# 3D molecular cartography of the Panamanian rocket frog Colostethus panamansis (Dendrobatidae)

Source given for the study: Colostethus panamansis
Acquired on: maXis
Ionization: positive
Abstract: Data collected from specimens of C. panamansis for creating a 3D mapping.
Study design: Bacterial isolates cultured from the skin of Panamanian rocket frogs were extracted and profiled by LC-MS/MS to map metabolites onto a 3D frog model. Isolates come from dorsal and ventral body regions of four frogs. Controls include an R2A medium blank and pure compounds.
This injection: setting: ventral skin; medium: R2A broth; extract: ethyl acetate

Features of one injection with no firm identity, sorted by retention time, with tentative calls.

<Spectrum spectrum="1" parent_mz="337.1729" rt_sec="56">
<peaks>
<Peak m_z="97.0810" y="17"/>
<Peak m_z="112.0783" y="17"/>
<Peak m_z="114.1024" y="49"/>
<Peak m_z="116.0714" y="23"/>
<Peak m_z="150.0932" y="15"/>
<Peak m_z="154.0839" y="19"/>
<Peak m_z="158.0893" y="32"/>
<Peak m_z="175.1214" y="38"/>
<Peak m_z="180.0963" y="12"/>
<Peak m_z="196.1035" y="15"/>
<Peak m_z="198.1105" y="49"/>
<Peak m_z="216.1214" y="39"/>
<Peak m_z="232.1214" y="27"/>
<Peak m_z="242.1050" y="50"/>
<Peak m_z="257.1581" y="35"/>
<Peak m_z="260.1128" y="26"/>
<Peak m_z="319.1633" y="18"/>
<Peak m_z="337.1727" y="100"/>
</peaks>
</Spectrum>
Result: Neutral losses: H2O to 319.1633, C6H10O5 to 175.1214. Fragments with one fitting formula: 116.0714 C5H10NO2+. No confident formula. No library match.

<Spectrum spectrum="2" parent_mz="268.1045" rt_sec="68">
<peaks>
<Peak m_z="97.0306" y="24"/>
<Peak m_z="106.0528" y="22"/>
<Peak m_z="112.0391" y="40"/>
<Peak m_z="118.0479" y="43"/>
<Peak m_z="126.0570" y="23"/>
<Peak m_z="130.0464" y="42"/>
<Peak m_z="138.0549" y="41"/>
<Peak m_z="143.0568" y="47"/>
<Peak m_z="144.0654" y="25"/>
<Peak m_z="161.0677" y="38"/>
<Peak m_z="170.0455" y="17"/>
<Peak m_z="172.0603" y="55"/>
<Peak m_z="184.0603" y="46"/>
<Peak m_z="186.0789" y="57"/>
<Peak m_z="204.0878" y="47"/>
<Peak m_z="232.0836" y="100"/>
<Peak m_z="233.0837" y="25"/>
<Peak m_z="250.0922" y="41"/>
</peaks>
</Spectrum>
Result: Likely formula C9H17NO8 ([M+H]+, ion C9H18NO8+). Confidence 0.72.
Possible structures for C9H17NO8 [M+H]+ (probability): Neuraminic acid, NC1C(O)CC(O)(C(=O)O)OC1C(O)C(O)CO: 0.46; 5-amino-4,6,7,8,9-pentahydroxy-2-oxononanoic acid, NC(C(O)CC(=O)C(=O)O)C(O)C(O)C(O)CO: 0.10; other: 0.44
Annotated peaks: 250.0922 = C9H16NO7+ loss of H2O; 232.0836 = C9H14NO6+ loss of 2 H2O; 204.0878 = C8H14NO5+ loss of CH2O2 + H2O; 184.0603 = C8H10NO4+ loss of CH8O4; 172.0603 = C7H10NO4+ loss of C2H8O4; 170.0455 = C7H8NO4+ loss of C2H10O4; 144.0654 = C6H10NO3+ loss of C3H8O5; 138.0549 = C7H8NO2+ loss of C2H10O6; 112.0391 = C5H6NO2+ loss of C4H12O6

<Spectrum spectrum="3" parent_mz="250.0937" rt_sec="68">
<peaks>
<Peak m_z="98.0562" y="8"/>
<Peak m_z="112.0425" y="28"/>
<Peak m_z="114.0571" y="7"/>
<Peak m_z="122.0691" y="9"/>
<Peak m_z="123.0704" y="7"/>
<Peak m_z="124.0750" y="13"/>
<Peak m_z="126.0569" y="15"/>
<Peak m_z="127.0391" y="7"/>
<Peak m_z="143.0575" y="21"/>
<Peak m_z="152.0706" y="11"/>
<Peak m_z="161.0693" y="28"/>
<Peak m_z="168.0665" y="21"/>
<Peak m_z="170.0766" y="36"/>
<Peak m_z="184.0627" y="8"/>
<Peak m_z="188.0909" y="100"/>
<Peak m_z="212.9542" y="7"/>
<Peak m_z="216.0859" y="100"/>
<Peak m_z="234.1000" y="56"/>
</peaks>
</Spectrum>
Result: Tentative composition C9H16NO7+. Another ion of the same compound would help confirm this.

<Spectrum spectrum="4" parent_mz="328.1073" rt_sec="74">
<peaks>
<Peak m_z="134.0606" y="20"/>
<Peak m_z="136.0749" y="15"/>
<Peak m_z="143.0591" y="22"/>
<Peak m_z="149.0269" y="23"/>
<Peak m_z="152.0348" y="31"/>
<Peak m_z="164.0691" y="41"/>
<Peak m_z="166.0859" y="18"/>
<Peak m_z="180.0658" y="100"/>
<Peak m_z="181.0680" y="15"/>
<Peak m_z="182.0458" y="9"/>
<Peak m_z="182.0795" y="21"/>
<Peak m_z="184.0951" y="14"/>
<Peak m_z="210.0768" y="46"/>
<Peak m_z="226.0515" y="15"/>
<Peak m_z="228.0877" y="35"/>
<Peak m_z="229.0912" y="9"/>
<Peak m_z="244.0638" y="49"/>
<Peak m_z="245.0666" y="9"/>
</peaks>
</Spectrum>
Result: Candidate ion formulas, none certain: C11H22NO8S+, score 0.13. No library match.

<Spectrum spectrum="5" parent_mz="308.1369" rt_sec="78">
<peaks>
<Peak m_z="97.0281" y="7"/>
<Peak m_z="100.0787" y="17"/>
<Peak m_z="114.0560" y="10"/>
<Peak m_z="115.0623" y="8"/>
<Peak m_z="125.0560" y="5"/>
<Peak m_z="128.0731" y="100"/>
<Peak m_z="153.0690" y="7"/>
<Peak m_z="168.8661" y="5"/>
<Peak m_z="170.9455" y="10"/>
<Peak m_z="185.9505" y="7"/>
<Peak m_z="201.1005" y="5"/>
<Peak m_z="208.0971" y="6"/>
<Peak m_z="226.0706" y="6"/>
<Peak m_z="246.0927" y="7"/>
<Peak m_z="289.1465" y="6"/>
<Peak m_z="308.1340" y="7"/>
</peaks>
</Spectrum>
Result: Neutral losses: C6H12O6 to 128.0731. Fragments with one fitting formula: 114.0560 C5H8NO2+. No confident formula. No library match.

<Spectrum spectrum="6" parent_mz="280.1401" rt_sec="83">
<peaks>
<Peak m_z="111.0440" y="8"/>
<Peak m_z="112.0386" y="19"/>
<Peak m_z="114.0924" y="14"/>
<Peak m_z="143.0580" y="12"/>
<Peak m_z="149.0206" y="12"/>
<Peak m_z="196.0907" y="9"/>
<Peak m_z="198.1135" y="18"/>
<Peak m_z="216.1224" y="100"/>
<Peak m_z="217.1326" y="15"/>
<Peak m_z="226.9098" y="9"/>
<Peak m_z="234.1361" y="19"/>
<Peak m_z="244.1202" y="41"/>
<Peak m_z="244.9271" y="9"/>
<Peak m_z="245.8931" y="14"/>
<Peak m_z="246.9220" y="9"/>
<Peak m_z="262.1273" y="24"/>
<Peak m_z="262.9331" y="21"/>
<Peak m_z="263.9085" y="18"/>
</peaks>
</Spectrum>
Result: Neutral losses: H2O to 262.1273, 2 H2O to 244.1202, CH2O2 to 234.1361, CH2O2 + H2O to 216.1224. Candidate ion formulas, none certain: C11H22NO7+, score 0.84. Top candidate: [M+H]+ of C11H21NO7. Under C11H22NO7+: fragments: 262.1273 C11H20NO6+, 244.1202 C11H18NO5+, 234.1361 C10H20NO5+, 216.1224 C10H18NO4+, 198.1135 C10H16NO3+, 114.0924 C6H12NO+, 112.0386 C5H6NO2+, 111.0440 C6H7O2+. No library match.

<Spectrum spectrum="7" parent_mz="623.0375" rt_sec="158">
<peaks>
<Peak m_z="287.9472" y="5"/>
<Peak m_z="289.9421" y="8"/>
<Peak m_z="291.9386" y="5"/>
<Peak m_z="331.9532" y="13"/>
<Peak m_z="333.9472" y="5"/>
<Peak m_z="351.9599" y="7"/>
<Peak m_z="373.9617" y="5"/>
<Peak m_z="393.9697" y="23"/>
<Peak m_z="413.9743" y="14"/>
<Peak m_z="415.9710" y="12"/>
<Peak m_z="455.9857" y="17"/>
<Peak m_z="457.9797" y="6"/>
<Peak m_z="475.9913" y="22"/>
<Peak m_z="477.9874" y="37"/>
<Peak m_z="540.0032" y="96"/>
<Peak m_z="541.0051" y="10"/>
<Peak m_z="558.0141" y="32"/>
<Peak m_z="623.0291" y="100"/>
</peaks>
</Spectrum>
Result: Likely inorganic or metal-containing ion. A better scan would help confirm this. Confidence 0.72.

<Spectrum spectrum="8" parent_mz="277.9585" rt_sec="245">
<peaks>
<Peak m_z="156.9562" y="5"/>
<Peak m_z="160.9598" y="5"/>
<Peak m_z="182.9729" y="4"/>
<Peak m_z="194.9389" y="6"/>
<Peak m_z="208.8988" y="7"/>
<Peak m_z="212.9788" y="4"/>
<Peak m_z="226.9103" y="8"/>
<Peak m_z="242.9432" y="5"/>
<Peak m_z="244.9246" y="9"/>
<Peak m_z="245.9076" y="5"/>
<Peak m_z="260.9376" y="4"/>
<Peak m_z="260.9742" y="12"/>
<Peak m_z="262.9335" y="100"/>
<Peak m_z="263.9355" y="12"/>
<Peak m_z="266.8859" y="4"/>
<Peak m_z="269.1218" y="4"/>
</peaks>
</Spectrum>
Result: Likely inorganic or metal-containing ion. Confidence 0.80.

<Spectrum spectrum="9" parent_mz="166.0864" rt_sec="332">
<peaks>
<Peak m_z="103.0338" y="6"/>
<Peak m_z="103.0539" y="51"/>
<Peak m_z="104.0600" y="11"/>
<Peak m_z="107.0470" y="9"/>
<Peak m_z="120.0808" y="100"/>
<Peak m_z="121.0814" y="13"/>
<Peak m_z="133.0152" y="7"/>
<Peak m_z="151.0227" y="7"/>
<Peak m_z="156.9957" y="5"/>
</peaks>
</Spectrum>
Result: Likely formula C9H11NO2 ([M+H]+, ion C9H12NO2+). A better scan would help confirm this. Confidence 0.81.
Possible structures for C9H11NO2 [M+H]+ (probability): Phenylalanine, NC(Cc1ccccc1)C(=O)O: 0.24; other: 0.76
Annotated peaks: 120.0808 = C8H10N+ loss of CH2O2; 103.0539 = C8H7+ loss of CH5NO2

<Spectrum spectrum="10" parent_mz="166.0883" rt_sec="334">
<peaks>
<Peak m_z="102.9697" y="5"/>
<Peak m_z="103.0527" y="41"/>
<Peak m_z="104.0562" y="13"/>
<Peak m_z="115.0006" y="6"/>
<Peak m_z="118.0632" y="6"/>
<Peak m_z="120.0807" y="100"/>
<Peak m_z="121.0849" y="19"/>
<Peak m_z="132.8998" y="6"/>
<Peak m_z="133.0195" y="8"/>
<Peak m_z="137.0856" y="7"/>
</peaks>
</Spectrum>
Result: Tentative composition C9H12NO2+. A better scan would help confirm this. Confidence 0.67.
Possible structures for C9H11NO2 [M+H]+ (probability): Phenylalanine, NC(Cc1ccccc1)C(=O)O: 0.19; other: 0.81
Annotated peaks: 120.0807 = C8H10N+ loss of CH2O2; 103.0527 = C8H7+ loss of CH5NO2

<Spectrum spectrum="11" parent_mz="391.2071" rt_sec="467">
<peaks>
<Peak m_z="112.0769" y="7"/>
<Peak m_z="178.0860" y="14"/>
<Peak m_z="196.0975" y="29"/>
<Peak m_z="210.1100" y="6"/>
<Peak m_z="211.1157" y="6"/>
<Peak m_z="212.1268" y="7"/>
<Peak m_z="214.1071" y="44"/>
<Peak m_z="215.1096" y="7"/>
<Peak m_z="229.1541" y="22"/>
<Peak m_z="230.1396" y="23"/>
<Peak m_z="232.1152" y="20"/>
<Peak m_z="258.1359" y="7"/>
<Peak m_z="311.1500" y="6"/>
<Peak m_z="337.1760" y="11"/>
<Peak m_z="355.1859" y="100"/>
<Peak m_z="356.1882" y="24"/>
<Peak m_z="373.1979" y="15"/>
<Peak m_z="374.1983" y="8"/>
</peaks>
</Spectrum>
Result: Neutral losses: H2O to 373.1979, 2 H2O to 355.1859, 3 H2O to 337.1760, C6H10O5 to 229.1541. Candidate ion formulas, none certain: C17H31N2O8+, score 0.64. Top candidate: [M+H]+ of C17H30N2O8. Under C17H31N2O8+: fragments: 373.1979 C17H29N2O7+, 355.1859 C17H27N2O6+, 337.1760 C17H25N2O5+, 311.1500 C16H23O6+, 232.1152 C10H18NO5+, 230.1396 C11H20NO4+, 229.1541 C11H21N2O3+, 214.1071 C10H16NO4+, 212.1268 C11H18NO3+, 211.1157 C8H19O6+, 196.0975 C10H14NO3+, 178.0860 C10H12NO2+, 112.0769 C6H10NO+. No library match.

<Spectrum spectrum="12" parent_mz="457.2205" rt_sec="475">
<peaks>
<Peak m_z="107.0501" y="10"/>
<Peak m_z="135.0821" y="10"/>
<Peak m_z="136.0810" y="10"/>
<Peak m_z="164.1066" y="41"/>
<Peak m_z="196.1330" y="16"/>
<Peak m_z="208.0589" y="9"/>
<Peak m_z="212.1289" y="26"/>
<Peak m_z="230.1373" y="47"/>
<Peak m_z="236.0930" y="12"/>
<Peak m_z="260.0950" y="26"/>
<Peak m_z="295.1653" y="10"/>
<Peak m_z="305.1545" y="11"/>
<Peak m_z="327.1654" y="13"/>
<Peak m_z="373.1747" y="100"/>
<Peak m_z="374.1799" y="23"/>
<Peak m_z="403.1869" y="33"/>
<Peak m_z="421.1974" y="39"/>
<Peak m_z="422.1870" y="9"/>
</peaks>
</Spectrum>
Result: Likely formula C21H32N2O9 ([M+H]+, ion C21H33N2O9+). Confidence 0.81.
Annotated peaks: 421.1974 = C21H29N2O7+ loss of 2 H2O; 403.1869 = C21H27N2O6+ loss of 3 H2O; 373.1747 = C20H25N2O5+ loss of CH8O4; 327.1654 = C13H27O9+ loss of C8H6N2; 295.1653 = C15H23N2O4+ loss of C6H10O5; 260.0950 = C7H18NO9+ loss of C14H15N; 236.0930 = C12H14NO4+; 230.1373 = C11H20NO4+; 212.1289 = C11H18NO3+; 208.0589 = C10H10NO4+; 196.1330 = C11H18NO2+; 164.1066 = C10H14NO+; 135.0821 = C9H11O+; 107.0501 = C7H7O+

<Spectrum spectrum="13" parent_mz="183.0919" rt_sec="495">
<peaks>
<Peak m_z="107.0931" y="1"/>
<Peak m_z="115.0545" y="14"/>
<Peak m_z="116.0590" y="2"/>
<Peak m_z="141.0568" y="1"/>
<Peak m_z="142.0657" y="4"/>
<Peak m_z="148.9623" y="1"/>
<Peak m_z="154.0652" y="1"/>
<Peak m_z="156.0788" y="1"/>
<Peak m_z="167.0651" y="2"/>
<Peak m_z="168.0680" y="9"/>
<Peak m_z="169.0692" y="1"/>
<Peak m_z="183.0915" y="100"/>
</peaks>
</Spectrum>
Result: Tentatively Harman, Cc1nccc2c1[nH]c1ccccc12 (C12H10N2, [M+H]+). Likely class: Harmala alkaloids. Confidence 0.61.
Possible structures for C12H10N2 [M+H]+ (probability): Harman, Cc1nccc2c1[nH]c1ccccc12: 0.61; other: 0.39
Annotated peaks: 183.0915 = C12H11N2+ (precursor); 154.0652 = C11H8N+ loss of CH3N; 142.0657 = C10H8N+ loss of C2H3N; 115.0545 = C9H7+ loss of C3H4N2

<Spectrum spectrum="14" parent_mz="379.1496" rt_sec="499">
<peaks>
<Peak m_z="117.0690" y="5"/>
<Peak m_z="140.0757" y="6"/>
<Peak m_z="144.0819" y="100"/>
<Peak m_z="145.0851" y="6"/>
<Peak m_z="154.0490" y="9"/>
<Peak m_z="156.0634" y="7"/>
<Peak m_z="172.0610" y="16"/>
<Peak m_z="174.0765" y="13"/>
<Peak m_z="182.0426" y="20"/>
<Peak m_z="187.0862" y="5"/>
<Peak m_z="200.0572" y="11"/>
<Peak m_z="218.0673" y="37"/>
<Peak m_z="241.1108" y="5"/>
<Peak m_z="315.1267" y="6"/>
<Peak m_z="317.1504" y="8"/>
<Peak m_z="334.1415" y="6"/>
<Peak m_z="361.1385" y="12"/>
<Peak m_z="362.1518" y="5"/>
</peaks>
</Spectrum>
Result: Likely formula C18H22N2O7 ([M+H]+, ion C18H23N2O7+). Confidence 0.85.
Annotated peaks: 361.1385 = C18H21N2O6+ loss of H2O; 317.1504 = C17H21N2O4+ loss of CH2O3; 218.0673 = C8H12NO6+ loss of C10H11NO; 200.0572 = C8H10NO5+ loss of C10H13NO2; 187.0862 = C11H11N2O+ loss of C7H12O6; 174.0765 = C7H12NO4+; 172.0610 = C7H10NO4+; 154.0490 = C7H8NO3+; 144.0819 = C10H10N+; 117.0690 = C9H9+

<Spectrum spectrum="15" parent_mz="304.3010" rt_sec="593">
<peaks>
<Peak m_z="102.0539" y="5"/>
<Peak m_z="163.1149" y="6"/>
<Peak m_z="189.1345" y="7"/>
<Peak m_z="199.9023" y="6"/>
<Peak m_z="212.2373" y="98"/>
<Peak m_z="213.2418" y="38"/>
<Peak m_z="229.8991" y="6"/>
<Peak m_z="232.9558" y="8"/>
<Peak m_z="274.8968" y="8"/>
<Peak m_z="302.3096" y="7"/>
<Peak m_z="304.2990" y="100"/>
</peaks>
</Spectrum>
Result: Tentative composition C21H38N+. Likely class: Benzene and substituted derivatives. Confidence 0.86.
Annotated peaks: 304.2990 = C21H38N+ (precursor); 212.2373 = C14H30N+ loss of C7H8

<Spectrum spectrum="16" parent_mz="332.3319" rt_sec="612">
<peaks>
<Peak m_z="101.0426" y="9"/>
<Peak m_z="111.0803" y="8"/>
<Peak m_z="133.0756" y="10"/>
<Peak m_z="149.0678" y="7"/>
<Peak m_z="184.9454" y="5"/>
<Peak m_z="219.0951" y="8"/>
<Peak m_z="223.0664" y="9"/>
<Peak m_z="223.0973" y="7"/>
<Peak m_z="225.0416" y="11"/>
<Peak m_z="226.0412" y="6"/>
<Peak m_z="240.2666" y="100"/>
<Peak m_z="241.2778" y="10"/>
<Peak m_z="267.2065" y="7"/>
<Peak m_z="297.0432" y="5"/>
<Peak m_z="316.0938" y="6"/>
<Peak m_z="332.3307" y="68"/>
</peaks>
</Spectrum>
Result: Likely Benzyl-dimethyl-tetradecylammonium, CCCCCCCCCCCCCC[N+](C)(C)Cc1ccccc1 or a close isomer (C23H42N, [M]+). Likely class: Benzene and substituted derivatives. Confidence 0.90.
Possible structures for C23H42N [M]+ (probability): Benzyl-dimethyl-tetradecylammonium, CCCCCCCCCCCCCC[N+](C)(C)Cc1ccccc1: 0.36; other: 0.64
Annotated peaks: 332.3307 = C23H42N+ (precursor); 240.2666 = C16H34N+ loss of C7H8

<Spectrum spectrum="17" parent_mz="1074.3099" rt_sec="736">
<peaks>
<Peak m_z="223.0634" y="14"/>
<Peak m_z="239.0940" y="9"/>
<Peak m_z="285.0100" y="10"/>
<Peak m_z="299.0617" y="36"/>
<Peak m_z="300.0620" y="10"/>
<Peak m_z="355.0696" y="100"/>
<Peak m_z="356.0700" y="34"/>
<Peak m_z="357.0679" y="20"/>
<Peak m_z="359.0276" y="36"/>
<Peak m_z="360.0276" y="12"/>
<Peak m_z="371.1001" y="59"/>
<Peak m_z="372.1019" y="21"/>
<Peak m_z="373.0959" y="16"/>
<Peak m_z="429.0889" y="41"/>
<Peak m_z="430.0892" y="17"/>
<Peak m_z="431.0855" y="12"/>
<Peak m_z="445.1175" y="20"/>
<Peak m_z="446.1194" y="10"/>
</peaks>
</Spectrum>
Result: Likely siloxane background ion. Confidence 0.95.

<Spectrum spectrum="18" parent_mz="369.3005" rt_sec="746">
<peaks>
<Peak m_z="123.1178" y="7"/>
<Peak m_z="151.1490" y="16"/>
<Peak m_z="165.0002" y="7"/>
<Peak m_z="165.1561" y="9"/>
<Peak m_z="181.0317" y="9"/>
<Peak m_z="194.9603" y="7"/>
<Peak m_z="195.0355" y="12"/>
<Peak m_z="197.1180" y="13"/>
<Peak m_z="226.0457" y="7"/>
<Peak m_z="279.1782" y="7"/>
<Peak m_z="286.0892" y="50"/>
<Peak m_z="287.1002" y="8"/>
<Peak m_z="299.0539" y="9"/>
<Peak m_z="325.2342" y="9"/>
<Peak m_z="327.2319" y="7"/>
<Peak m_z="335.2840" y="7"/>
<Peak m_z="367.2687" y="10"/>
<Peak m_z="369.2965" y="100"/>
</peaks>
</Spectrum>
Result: Fragments with one fitting formula: 151.1490 C11H19+, 123.1178 C9H15+. No confident formula. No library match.

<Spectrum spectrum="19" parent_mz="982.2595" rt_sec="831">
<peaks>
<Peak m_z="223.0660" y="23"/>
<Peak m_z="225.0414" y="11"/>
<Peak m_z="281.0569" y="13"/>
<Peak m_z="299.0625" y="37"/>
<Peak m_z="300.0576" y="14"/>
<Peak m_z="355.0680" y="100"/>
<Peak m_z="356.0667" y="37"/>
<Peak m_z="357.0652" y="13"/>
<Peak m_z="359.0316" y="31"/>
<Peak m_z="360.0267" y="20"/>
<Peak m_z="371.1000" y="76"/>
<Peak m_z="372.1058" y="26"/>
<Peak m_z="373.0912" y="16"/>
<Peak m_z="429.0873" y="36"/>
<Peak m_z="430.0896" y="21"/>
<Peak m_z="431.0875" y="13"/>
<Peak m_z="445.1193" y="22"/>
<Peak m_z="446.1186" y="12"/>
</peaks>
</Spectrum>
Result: Likely siloxane background ion. Confidence 0.95.

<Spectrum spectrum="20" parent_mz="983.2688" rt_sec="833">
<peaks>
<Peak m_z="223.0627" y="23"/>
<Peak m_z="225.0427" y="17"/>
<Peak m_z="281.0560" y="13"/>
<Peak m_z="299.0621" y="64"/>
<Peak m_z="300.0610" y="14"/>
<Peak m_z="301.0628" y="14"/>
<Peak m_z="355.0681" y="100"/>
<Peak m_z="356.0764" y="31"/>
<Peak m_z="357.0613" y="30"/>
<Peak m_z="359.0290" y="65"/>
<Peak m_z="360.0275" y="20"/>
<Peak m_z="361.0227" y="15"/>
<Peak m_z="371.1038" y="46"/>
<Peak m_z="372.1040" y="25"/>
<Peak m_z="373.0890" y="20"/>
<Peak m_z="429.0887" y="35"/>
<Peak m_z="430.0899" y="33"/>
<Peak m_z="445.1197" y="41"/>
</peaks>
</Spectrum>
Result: Likely siloxane background ion. Confidence 0.95.

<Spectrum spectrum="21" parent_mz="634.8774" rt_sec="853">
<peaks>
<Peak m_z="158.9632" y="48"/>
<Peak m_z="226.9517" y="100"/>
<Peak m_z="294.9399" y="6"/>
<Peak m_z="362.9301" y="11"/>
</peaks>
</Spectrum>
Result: Likely inorganic or metal-containing ion. Confidence 0.80.

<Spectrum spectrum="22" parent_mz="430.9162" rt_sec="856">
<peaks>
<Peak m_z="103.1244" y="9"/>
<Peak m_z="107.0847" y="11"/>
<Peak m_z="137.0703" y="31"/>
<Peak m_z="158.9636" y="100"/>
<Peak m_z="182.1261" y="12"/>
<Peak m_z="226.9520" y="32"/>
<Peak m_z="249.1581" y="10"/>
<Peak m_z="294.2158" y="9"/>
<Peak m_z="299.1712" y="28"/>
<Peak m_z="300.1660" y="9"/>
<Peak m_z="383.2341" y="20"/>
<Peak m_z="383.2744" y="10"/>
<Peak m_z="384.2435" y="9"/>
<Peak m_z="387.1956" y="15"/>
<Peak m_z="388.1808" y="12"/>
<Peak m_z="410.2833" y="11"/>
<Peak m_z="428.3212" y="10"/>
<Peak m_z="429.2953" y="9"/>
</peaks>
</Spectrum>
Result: Likely inorganic or metal-containing ion. A better scan would help confirm this. Confidence 0.67.

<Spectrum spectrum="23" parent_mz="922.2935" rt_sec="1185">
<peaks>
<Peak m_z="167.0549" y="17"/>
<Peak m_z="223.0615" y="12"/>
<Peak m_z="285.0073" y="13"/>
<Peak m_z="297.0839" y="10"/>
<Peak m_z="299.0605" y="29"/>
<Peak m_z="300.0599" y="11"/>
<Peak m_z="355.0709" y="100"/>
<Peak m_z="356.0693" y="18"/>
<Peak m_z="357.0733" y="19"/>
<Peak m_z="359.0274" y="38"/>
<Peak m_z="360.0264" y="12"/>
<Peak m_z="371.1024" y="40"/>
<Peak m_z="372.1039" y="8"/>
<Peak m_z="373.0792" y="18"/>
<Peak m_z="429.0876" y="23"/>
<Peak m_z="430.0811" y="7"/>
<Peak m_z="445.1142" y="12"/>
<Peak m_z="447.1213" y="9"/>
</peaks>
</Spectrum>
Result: Likely siloxane background ion. Confidence 0.95.

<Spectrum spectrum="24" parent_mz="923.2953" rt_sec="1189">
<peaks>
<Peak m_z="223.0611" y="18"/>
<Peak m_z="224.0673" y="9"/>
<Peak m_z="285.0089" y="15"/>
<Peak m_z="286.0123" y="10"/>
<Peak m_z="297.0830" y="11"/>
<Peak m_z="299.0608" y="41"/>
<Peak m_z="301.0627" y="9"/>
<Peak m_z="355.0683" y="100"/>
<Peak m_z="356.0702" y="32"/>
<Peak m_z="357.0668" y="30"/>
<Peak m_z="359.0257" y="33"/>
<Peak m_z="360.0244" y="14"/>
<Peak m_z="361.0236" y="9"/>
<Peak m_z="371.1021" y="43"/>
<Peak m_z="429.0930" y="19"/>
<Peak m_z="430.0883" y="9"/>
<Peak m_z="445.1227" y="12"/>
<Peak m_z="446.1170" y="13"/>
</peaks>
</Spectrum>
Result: Likely siloxane background ion. Confidence 0.95.

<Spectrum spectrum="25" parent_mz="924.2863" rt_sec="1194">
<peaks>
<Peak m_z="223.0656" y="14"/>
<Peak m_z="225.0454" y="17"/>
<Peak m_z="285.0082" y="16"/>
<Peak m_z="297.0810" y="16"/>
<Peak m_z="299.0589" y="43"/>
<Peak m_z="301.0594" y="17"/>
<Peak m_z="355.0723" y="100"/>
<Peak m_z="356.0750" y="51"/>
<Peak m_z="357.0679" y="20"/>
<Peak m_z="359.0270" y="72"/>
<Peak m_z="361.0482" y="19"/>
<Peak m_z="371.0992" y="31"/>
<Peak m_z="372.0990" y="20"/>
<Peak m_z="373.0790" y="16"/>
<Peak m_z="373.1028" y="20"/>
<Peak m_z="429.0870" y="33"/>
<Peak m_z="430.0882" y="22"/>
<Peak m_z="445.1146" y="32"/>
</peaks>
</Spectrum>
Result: Likely siloxane background ion. Confidence 0.95.

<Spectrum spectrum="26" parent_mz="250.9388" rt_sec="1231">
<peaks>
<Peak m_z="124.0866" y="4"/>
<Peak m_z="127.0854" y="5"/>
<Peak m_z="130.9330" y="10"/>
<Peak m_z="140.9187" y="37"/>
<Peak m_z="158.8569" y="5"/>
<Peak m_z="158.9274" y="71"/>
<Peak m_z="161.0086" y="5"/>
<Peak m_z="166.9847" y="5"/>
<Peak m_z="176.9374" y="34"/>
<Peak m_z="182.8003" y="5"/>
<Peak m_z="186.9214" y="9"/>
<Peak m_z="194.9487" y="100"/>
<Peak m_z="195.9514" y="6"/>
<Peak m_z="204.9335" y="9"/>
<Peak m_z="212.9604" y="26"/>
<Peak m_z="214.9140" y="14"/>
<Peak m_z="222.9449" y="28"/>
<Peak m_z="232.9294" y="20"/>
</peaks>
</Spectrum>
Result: Likely inorganic or metal-containing ion. Confidence 0.80.
